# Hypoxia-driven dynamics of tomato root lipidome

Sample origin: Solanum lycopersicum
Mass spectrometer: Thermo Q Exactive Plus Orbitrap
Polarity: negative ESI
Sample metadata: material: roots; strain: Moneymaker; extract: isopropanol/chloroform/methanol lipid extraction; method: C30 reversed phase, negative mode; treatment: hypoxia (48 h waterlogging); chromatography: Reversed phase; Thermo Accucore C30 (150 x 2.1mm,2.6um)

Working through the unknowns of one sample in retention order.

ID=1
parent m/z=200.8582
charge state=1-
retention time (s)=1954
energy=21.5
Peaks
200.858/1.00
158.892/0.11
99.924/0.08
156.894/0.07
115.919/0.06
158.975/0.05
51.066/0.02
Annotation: Likely inorganic or metal-containing ion. The spectrum may be mixed.

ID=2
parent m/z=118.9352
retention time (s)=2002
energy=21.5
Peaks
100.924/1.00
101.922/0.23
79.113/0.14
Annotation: Likely inorganic or metal-containing ion. This scan alone may not settle the call. The spectrum may be mixed.

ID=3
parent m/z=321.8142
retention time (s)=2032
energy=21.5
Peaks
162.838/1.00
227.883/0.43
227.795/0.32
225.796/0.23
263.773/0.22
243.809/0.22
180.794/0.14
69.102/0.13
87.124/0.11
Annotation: Likely inorganic or metal-containing ion.

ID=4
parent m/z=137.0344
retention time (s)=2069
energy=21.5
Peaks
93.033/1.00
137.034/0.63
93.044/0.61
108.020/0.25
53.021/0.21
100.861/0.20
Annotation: Losses from the precursor: CO2 to 93.044. The spectrum may be mixed.

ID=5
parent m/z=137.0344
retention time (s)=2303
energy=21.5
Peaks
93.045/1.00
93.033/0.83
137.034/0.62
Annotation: Ion C6H5N2O2-, likely [M-H]- of C6H6N2O2; structure open. The spectrum may be mixed.

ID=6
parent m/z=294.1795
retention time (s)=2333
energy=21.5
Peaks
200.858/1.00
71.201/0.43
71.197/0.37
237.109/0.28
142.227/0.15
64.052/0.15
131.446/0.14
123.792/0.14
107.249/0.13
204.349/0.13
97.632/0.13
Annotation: The ion is C17H25O4-. The selected precursor is its M+1 isotope peak.
